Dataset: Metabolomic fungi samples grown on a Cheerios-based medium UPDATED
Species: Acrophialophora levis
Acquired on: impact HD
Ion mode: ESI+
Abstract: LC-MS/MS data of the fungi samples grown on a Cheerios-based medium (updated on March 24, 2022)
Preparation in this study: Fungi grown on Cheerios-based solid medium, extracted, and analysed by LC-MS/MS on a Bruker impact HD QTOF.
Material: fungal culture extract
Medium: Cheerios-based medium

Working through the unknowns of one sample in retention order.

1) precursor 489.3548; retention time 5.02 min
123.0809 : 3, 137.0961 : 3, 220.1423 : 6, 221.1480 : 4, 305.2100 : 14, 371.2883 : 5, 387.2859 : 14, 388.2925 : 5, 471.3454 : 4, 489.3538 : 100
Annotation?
By mass alone: 137.0961 C9H13O+. Formula: undetermined. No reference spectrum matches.

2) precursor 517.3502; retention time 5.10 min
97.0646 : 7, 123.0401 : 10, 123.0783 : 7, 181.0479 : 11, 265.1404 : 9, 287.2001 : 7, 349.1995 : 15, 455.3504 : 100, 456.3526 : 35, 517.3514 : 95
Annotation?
By mass alone: 97.0646 C6H9O+. Formula: undetermined. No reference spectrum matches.

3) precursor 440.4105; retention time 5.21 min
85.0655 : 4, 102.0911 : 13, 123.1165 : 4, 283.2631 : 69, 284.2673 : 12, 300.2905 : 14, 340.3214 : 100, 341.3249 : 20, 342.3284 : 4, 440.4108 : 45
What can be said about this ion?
Likely formula C27H53NO3 ([M+H]+, ion C27H54NO3+).

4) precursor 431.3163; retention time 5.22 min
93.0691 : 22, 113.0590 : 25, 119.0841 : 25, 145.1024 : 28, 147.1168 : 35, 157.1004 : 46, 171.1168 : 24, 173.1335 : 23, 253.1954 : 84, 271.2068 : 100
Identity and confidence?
Ion formula C27H43O4+; adduct and structure open. A better scan would help confirm this.

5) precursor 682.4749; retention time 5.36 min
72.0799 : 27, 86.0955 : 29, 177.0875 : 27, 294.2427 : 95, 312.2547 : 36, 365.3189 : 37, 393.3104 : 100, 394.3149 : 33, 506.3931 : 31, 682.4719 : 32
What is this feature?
Tentative composition C35H64N5O8+. (p = 0.82).
Annotated peaks: 72.0799 C4H10N+; 86.0955 C5H12N+; 294.2427 C18H32NO2+; 312.2547 C21H32N2+•; 365.3189 C27H41+; 393.3104 C23H41N2O3+; 506.3931 C29H52N3O4+; 682.4719 C35H64N5O8+ precursor

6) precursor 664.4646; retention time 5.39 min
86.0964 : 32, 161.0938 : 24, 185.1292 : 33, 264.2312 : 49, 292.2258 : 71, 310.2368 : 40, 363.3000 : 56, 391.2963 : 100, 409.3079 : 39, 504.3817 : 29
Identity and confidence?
Likely formula C35H61N5O7 ([M+H]+, ion C35H62N5O7+). Class: Peptidomimetics. (p = 0.96).
Annotated peaks: 86.0964 C5H12N+; 161.0938 C9H11N3+•; 264.2312 C17H30NO+; 292.2258 C18H30NO2+; 310.2368 C18H32NO3+; 363.3000 C22H39N2O2+; 409.3079 C28H41O2+

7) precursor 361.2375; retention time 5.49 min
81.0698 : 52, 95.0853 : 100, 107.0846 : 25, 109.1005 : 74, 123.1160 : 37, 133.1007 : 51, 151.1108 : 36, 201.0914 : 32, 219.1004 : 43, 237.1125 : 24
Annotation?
Likely formula C22H32O4 ([M+H]+, ion C22H33O4+). (p = 0.81).
Annotated peaks: 81.0698 C6H9+; 95.0853 C7H11+; 107.0846 C8H11+; 109.1005 C8H13+; 123.1160 C9H15+; 133.1007 C10H13+; 151.1108 C10H15O+; 219.1004 C13H15O3+

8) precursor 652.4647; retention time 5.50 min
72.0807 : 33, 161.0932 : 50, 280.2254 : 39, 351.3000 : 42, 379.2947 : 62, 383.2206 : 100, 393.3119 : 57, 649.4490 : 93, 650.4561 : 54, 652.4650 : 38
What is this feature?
Likely formula C34H61N5O7 ([M+H]+, ion C34H62N5O7+). (p = 0.96).
Annotated peaks: 72.0807 C4H10N+; 161.0932 C9H11N3+•; 280.2254 C17H30NO2+; 351.3000 C21H39N2O2+; 379.2947 C22H39N2O3+; 652.4650 C34H62N5O7+ precursor

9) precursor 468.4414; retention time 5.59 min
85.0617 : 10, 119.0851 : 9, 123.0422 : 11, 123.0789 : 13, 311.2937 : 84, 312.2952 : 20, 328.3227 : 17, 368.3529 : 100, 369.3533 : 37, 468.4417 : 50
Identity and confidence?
Ion formula C29H58NO3+; adduct and structure open. A better scan would help confirm this.

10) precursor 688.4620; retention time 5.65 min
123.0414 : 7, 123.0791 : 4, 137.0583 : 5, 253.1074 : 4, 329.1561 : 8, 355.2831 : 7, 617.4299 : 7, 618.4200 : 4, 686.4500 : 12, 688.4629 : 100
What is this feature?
Likely formula C35H63N5O7 ([M+Na]+, ion C35H63N5NaO7+). A better scan would help confirm this. (p = 0.87).
Ranked candidates for C35H63N5O7 [M+Na]+: CCCCCCCC(C)CC(C)C1OC(=O)C(C)NC(=O)C(C)NC(=O)C(CC(C)C)NC(=O)C(C(C)C)NC(=O)CNC(=O)C1C (in silico) 11%; CC(C)CCCCC(C)(C)CCCC1CC(=O)NCC(=O)NC(C(C)C)C(=O)NC(CC(C)C)C(=O)NC(C)C(=O)NC(C)C(=O)O1 6%; something else 83%
Annotated peaks: 253.1074 C14H13N4O+; 688.4629 C35H63N5NaO7+ precursor

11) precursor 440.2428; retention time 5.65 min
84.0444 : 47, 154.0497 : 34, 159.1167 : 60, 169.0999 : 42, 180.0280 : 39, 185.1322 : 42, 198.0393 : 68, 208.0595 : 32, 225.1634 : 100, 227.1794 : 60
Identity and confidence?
Tentative composition C26H34NO5+. (p = 0.78).
Annotated peaks: 84.0444 C4H6NO+; 154.0497 C7H8NO3+; 159.1167 C12H15+; 169.0999 C13H13+; 180.0280 C8H6NO4+; 185.1322 C14H17+; 198.0393 C8H8NO5+; 208.0595 C10H10NO4+; 225.1634 C17H21+; 227.1794 C17H23+

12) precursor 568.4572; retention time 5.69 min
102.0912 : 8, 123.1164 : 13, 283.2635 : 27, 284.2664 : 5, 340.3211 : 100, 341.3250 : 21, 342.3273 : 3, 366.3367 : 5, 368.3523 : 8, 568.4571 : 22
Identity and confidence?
Likely formula C33H61NO6 ([M+H]+, ion C33H62NO6+). A better scan would help confirm this. (p = 0.79).
Ranked candidates for C33H61NO6 [M+H]+: CCCCCCCCCCCCCCCCCC(=O)OCCN1C(C)(C)CC(OC(=O)CCC(=O)O)CC1(C)C (in silico) 15%; something else 85%
Annotated peaks: 102.0912 C5H12NO+; 123.1164 C9H15+; 340.3211 C21H42NO2+; 366.3367 C23H44NO2+; 368.3523 C23H46NO2+; 568.4571 C33H62NO6+ precursor

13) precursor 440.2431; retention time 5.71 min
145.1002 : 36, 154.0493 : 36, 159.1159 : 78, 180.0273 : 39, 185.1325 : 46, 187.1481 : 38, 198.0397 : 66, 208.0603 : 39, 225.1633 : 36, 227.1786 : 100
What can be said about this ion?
Tentative composition C26H34NO5+. (p = 0.78).
Annotated peaks: 145.1002 C11H13+; 154.0493 C7H8NO3+; 159.1159 C12H15+; 185.1325 C14H17+; 187.1481 C14H19+; 198.0397 C8H8NO5+; 208.0603 C10H10NO4+; 225.1633 C17H21+; 227.1786 C17H23+

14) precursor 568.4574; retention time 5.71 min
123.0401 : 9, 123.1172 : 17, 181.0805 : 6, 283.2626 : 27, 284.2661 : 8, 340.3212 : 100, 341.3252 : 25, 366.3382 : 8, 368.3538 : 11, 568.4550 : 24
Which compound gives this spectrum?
Likely formula C33H61NO6 ([M+H]+, ion C33H62NO6+). A better scan would help confirm this. (p = 0.79).
Ranked candidates for C33H61NO6 [M+H]+: CCCCCCCCCCCCCCCCCC(=O)OCCN1C(C)(C)CC(OC(=O)CCC(=O)O)CC1(C)C (in silico) 15%; something else 85%
Annotated peaks: 123.1172 C9H15+; 283.2626 C18H35O2+; 340.3212 C21H42NO2+; 568.4550 C33H62NO6+ precursor

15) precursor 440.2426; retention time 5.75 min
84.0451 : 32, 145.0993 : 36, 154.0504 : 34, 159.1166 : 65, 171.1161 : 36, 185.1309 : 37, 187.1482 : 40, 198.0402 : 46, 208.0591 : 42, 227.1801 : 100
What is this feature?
Tentative composition C26H34NO5+. (p = 0.78).
Annotated peaks: 84.0451 C4H6NO+; 159.1166 C12H15+; 171.1161 C13H15+; 185.1309 C14H17+; 187.1482 C14H19+; 208.0591 C10H10NO4+

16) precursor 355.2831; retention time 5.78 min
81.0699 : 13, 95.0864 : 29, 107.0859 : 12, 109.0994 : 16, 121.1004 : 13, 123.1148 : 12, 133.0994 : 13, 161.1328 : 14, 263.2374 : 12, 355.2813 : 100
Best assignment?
Tentative composition C21H39O4+.

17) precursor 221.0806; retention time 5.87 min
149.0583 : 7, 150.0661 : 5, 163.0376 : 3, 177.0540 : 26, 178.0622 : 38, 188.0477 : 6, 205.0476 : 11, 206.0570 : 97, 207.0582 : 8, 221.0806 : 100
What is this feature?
Likely Eugenitin, COc1cc2oc(C)cc(=O)c2c(O)c1C or a close isomer (C12H12O4, [M+H]+). (p = 0.78).
Ranked candidates for C12H12O4 [M+H]+: Eugenitin, COc1cc2oc(C)cc(=O)c2c(O)c1C 37%; 2,6-dimethyl-5-methoxyl-7-hydroxylchromone, COc1c(C)c(O)cc2oc(C)cc(=O)c12 6%; Isoeugenitin, COc1cc(O)c2c(=O)cc(C)oc2c1C 4%; something else 53%
Annotated peaks: 149.0583 C9H9O2+ loss of C3H4O2; 177.0540 C10H9O3+ loss of C2H4O; 178.0622 C10H10O3+•; 206.0570 C11H10O4+•; 221.0806 C12H13O4+ precursor

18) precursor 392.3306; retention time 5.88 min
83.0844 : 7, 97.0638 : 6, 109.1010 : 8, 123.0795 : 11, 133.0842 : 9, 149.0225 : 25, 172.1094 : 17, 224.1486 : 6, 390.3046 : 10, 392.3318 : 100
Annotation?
By mass alone: 109.1010 C8H13+. Formula: undetermined. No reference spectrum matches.

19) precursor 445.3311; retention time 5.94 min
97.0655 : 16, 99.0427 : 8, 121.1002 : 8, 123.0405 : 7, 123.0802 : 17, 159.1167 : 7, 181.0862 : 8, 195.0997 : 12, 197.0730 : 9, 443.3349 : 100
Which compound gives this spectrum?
Tentative composition C28H45O4+. Some main peaks are unassigned, so the spectrum may be mixed.

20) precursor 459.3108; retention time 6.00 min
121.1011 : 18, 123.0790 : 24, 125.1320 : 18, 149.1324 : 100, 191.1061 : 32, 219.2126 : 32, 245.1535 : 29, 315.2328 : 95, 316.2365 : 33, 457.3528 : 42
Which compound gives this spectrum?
Likely formula C28H42O5 ([M+H]+, ion C28H43O5+). (p = 0.82).
Ranked candidates for C28H42O5 [M+H]+: Chaxine B, CC(C)C(C)C=CC(C)C1CCC2C(=CC(=O)OC3(C)CCC(O)CC3=O)C(=O)CCC21C 31%; something else 69%
Annotated peaks: 121.1011 C9H13+; 125.1320 C9H17+; 149.1324 C11H17+; 191.1061 C12H15O2+; 245.1535 C16H21O2+

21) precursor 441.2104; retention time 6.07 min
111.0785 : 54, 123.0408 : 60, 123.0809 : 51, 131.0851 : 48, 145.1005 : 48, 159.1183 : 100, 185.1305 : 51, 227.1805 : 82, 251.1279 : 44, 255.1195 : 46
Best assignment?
Tentative composition C20H34NaO9+. A better scan would help confirm this. (p = 0.79).
Annotated peaks: 111.0785 C5H12NaO+; 131.0851 C10H11+; 145.1005 C11H13+; 251.1279 C14H19O4+; 255.1195 C11H20NaO5+

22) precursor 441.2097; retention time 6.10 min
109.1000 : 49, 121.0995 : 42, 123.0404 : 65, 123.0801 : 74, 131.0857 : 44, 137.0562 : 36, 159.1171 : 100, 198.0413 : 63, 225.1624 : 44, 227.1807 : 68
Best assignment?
Likely formula C20H34O9 ([M+Na]+, ion C20H34NaO9+). A better scan would help confirm this. (p = 0.79).
Annotated peaks: 109.1000 C8H13+; 131.0857 C10H11+; 137.0562 C6H10NaO2+; 159.1171 C12H15+; 225.1624 C17H21+

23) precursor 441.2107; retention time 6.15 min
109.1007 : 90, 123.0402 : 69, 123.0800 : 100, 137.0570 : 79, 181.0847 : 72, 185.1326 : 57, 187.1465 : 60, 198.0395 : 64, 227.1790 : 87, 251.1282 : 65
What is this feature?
Tentative composition C20H34NaO9+. A better scan would help confirm this. (p = 0.68).
Annotated peaks: 109.1007 C8H13+; 137.0570 C6H10NaO2+; 181.0847 C10H13O3+; 185.1326 C14H17+; 187.1465 C14H19+; 227.1790 C17H23+

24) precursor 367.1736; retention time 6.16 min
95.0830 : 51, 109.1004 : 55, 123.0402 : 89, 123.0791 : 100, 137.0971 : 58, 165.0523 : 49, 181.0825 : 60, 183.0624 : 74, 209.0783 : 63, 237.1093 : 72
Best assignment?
Tentative composition C19H27O7+. A better scan would help confirm this. Some main peaks are unassigned, so the spectrum may be mixed.

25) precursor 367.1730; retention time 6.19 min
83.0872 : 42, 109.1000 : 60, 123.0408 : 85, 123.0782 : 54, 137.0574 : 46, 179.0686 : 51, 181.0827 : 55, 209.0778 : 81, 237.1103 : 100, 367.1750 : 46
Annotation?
Tentative composition C19H27O7+. A better scan would help confirm this. Some main peaks are unassigned, so the spectrum may be mixed.

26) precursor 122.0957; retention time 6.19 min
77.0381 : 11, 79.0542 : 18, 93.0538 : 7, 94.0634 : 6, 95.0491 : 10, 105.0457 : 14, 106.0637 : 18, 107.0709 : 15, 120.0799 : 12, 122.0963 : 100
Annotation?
Tentative composition C8H12N+. A better scan would help confirm this.

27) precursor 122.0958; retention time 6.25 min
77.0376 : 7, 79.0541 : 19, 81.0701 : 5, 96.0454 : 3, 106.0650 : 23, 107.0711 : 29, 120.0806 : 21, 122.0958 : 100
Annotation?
Likely formula C8H11N ([M+H]+, ion C8H12N+). (p = 0.88).
Ranked candidates for C8H11N [M+H]+: 2,4,6-Trimethylpyridine, Cc1cc(C)nc(C)c1 21%; 3,5-Xylidine, Cc1cc(C)cc(N)c1 4%; 2,3-Xylidine, Cc1cccc(N)c1C 3%; 2,4-Dimethylaniline, Cc1ccc(N)c(C)c1 3%; something else 69%
Annotated peaks: 77.0376 C6H5+ loss of C2H7N; 79.0541 C6H7+ loss of C2H5N; 81.0701 C6H9+ loss of C2H3N; 106.0650 C7H8N+ loss of CH4; 122.0958 C8H12N+ precursor

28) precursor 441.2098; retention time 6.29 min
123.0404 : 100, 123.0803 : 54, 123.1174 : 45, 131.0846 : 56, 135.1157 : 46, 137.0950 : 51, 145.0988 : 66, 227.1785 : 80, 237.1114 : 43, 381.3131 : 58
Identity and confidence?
Likely formula C20H34O9 ([M+Na]+, ion C20H34NaO9+). A better scan would help confirm this. (p = 0.79).
Annotated peaks: 123.1174 C9H15+; 131.0846 C10H11+; 135.1157 C10H15+; 137.0950 C9H13O+; 227.1785 C17H23+; 237.1114 C13H17O4+

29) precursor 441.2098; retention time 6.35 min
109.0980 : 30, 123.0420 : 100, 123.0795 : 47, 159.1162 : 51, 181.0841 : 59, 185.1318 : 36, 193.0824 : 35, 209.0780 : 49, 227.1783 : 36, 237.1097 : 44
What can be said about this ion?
Likely formula C20H34O9 ([M+Na]+, ion C20H34NaO9+). A better scan would help confirm this. (p = 0.81).
Annotated peaks: 159.1162 C12H15+; 185.1318 C14H17+; 193.0824 C9H14NaO3+; 209.0780 C9H14NaO4+; 227.1783 C17H23+; 237.1097 C11H18NaO4+

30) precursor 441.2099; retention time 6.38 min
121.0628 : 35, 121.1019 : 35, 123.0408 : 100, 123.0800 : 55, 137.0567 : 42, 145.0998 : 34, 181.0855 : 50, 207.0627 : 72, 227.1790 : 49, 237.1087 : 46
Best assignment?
Likely formula C20H34O9 ([M+Na]+, ion C20H34NaO9+). A better scan would help confirm this. (p = 0.81).
Annotated peaks: 121.0628 C6H10NaO+; 137.0567 C6H10NaO2+; 145.0998 C11H13+; 181.0855 C10H13O3+; 207.0627 C9H12NaO4+; 227.1790 C17H23+; 237.1087 C11H18NaO4+

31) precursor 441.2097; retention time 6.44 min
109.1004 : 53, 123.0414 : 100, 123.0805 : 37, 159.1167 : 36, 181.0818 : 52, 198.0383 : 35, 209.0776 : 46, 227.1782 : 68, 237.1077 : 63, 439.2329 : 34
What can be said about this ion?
Likely formula C20H34O9 ([M+Na]+, ion C20H34NaO9+). A better scan would help confirm this. (p = 0.80).
Annotated peaks: 109.1004 C8H13+; 159.1167 C12H15+; 209.0776 C9H14NaO4+; 227.1782 C17H23+

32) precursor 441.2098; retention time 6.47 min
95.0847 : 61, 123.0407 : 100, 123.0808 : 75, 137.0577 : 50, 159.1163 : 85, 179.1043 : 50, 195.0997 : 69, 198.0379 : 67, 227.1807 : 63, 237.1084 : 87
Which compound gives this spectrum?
Likely formula C20H34O9 ([M+Na]+, ion C20H34NaO9+). A better scan would help confirm this. (p = 0.81).
Annotated peaks: 95.0847 C7H11+; 137.0577 C6H10NaO2+; 159.1163 C12H15+; 179.1043 C9H16NaO2+; 237.1084 C11H18NaO4+

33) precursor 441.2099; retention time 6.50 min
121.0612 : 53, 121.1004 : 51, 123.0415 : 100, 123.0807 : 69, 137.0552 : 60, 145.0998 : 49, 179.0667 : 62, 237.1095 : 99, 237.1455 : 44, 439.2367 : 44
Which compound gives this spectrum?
Likely formula C20H34O9 ([M+Na]+, ion C20H34NaO9+). A better scan would help confirm this. (p = 0.81).
Annotated peaks: 121.0612 C6H10NaO+; 121.1004 C9H13+; 145.0998 C11H13+; 179.0667 C8H12NaO3+; 237.1095 C11H18NaO4+; 237.1455 C12H22NaO3+

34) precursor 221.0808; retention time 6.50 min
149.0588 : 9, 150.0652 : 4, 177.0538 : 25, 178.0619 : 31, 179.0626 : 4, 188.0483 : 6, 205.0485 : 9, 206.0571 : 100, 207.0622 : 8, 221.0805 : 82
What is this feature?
Likely Eugenitin, COc1cc2oc(C)cc(=O)c2c(O)c1C or a close isomer (C12H12O4, [M+H]+). (p = 0.78).
Ranked candidates for C12H12O4 [M+H]+: Eugenitin, COc1cc2oc(C)cc(=O)c2c(O)c1C 37%; 2,6-dimethyl-5-methoxyl-7-hydroxylchromone, COc1c(C)c(O)cc2oc(C)cc(=O)c12 6%; Isoeugenitin, COc1cc(O)c2c(=O)cc(C)oc2c1C 4%; something else 53%
Annotated peaks: 149.0588 C9H9O2+ loss of C3H4O2; 177.0538 C10H9O3+ loss of C2H4O; 178.0619 C10H10O3+•; 205.0485 C11H9O4+ loss of CH4; 206.0571 C11H10O4+•; 221.0805 C12H13O4+ precursor
